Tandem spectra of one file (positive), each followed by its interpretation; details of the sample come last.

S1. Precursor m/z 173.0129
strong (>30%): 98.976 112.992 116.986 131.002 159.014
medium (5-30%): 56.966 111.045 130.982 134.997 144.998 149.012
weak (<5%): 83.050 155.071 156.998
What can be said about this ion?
Reads as calcium adduct ion (CaC5H9O4+). (p = 0.53). Retention time: 652 s.

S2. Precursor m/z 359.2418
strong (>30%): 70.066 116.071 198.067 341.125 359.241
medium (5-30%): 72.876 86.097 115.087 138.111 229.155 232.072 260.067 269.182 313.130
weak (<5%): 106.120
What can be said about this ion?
Low-mass fragments fit 116.071 C5H10NO2+, 115.087 C5H11N2O+, 86.097 C5H12N+. No formula scored well. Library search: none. Retention time: 657 s.

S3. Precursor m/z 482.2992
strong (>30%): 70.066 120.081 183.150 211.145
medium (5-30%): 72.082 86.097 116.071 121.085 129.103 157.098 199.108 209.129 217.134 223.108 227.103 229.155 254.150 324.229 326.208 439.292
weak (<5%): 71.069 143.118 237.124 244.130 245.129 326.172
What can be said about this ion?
C23H40N5O6+; most likely C23H39N5O6 as [M+H]+. No structure assigned. This scan alone may not settle the call. (p = 0.77). Retention time: 659 s.
Peak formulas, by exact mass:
439.292 C22H39N4O5+
326.208 C16H28N3O4+
326.172 C15H24N3O5+
324.229 C17H30N3O3+
254.150 C12H20N3O3+
229.155 C11H21N2O3+
227.103 C10H15N2O4+
223.108 C11H15N2O3+
217.134 C13H17N2O+
211.145 C11H19N2O2+
209.129 C11H17N2O2+
199.108 C9H15N2O3+
183.150 C10H19N2O+
157.098 C7H13N2O2+
143.118 C7H15N2O+
129.103 C6H13N2O+
120.081 C8H10N+
116.071 C5H10NO2+
86.097 C5H12N+
72.082 C4H10N+
70.066 C4H8N+

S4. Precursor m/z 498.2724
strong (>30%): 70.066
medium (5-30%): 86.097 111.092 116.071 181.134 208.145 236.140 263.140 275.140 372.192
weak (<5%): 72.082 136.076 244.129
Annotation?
C26H36N5O5+; most likely C26H35N5O5 as [M+H]+. No structure assigned. (p = 0.83). Retention time: 659 s.
Peak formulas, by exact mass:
372.192 C20H26N3O4+
275.140 C15H19N2O3+
263.140 C14H19N2O3+
236.140 C12H18N3O2+
208.145 C11H18N3O+
181.134 C10H17N2O+
136.076 C8H10NO+
116.071 C5H10NO2+
111.092 C6H11N2+
86.097 C5H12N+
70.066 C4H8N+

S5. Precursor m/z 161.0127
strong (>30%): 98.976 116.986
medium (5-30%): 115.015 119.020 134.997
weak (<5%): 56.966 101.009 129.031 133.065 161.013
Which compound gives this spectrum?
Reads as magnesium adduct ion (MgC4H9O3S+). (p = 0.77). Retention time: 658 s.

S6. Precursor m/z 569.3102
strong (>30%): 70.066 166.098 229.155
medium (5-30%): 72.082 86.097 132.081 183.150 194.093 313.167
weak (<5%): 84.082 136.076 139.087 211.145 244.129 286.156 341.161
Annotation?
Best ion formula, uncertain: C29H41N6O6+. (p = 0.80). Retention time: 659 s.
Peak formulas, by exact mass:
341.161 C18H21N4O3+
313.167 C17H21N4O2+
286.156 C16H20N3O2+
229.155 C11H21N2O3+
194.093 C9H12N3O2+
183.150 C10H19N2O+
166.098 C8H12N3O+
132.081 C9H10N+
86.097 C5H12N+
84.082 C5H10N+
72.082 C4H10N+
70.066 C4H8N+

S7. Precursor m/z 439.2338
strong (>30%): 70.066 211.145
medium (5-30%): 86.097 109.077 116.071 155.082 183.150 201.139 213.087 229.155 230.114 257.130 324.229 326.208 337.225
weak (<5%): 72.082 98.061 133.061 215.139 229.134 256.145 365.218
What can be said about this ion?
Low-mass fragments fit 155.082 C7H11N2O2+, 116.071 C5H10NO2+, 109.077 C6H9N2+, 86.097 C5H12N+. No formula scored well. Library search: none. Retention time: 660 s.

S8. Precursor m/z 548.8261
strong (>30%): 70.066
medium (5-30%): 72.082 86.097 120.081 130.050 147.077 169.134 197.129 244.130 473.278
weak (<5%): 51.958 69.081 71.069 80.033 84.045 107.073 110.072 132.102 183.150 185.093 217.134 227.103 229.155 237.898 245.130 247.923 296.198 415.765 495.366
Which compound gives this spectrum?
Low-mass fragments fit 169.134 C9H17N2O+, 147.077 C5H11N2O3+, 130.050 C5H8NO3+, 120.081 C8H10N+, 86.097 C5H12N+. No formula scored well. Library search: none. Retention time: 657 s.

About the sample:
Source: Pseudomonas baetica
Mass spectrometer: Q Exactive
Preparation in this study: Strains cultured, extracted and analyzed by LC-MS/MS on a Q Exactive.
Strain: 04-6(1)
Study: Tiny Earth JGI strains Batch 1
Keywords: Tiny Earth, JGI, Antibiotic Discovery
